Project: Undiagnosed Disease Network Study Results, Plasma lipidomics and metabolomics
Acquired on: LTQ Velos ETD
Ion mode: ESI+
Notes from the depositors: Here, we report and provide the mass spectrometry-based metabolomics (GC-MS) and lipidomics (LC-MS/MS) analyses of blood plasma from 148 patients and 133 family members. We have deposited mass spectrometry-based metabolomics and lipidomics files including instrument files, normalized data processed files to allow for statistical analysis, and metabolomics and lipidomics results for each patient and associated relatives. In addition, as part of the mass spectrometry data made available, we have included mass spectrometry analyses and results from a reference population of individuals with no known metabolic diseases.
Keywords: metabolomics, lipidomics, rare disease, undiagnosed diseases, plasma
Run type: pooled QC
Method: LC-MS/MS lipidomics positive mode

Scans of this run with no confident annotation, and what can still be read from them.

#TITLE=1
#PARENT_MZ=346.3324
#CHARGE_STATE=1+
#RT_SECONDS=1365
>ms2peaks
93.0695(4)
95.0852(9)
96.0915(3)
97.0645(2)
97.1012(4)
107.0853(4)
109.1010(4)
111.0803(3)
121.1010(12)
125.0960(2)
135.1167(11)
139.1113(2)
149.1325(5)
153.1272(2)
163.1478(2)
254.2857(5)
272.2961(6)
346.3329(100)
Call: Small ions: 139.1113 C9H15O+, 135.1167 C10H15+, 125.0960 C8H13O+, 121.1010 C9H13+, 111.0803 C7H11O+, 109.1010 C8H13+, 107.0853 C8H11+, 97.1012 C7H13+, 97.0645 C6H9O+, 95.0852 C7H11+, 93.0695 C7H9+. No confident formula. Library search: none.

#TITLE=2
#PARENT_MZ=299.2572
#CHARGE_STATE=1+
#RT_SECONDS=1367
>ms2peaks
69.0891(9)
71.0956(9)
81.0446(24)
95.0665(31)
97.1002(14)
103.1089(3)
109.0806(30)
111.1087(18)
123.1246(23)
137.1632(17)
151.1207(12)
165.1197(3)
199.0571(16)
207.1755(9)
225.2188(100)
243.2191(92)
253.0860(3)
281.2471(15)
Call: Ion formula probably C18H35O3+. Much of the strong signal is not assigned to this ion.

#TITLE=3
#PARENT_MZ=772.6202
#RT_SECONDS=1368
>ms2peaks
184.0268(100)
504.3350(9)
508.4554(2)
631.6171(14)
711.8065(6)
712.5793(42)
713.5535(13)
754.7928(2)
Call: Ion formula probably C44H87NO7P+. A better scan would help confirm this.

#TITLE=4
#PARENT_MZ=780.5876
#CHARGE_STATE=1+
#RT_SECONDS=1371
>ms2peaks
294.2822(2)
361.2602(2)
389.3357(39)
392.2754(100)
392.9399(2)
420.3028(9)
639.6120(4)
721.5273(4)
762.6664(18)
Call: Composition C45H83NO7P+; not identified further. A better scan would help confirm this.

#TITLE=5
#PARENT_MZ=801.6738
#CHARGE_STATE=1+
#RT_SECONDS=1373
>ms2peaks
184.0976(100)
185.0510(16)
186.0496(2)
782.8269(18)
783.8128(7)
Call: Tentatively the lipid SM 41:2;O2 (C46H91N2O6P, [M+H]+). What was isolated is the M+2 isotope of that ion.

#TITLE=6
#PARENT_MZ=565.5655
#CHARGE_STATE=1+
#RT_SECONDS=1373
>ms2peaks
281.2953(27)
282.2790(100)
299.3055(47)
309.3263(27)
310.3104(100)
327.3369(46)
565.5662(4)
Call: Likely N-[2-(hexadecanoylamino)ethyl]octadecanamide, CCCCCCCCCCCCCCCCCC(=O)NCCNC(=O)CCCCCCCCCCCCCCC or a close isomer (C36H72N2O2, [M+H]+). Class: Fatty Acyls.
Annotated peaks: m/z 565.5662 C36H73N2O2+ (precursor); m/z 327.3369 C20H43N2O+; m/z 310.3104 C20H40NO+; m/z 309.3263 C20H41N2+; m/z 299.3055 C18H39N2O+; m/z 282.2790 C18H36NO+; m/z 281.2953 C18H37N2+
Possible structures for C36H72N2O2 [M+H]+ (probability): N-[2-(hexadecanoylamino)ethyl]octadecanamide, CCCCCCCCCCCCCCCCCC(=O)NCCNC(=O)CCCCCCCCCCCCCCC: 73%; other: 27%

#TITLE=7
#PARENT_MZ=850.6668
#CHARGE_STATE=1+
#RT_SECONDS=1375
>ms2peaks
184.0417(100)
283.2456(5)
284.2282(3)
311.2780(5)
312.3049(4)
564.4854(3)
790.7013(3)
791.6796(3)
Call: Ion formula probably C50H93NO7P+. A better scan would help confirm this. Much of the strong signal is not assigned to this ion.

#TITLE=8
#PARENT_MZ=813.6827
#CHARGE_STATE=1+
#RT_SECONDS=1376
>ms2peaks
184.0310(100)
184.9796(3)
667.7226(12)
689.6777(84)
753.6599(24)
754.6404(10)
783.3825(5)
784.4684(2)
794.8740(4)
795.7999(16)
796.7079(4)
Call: Tentatively the lipid SM 42:2;O2 (C47H93N2O6P, [M+H]+). A better scan would help confirm this.
Annotated peaks: m/z 753.6599 C45H90N2O4P+ (loss of C2H4O2); m/z 689.6777 C46H89O3+
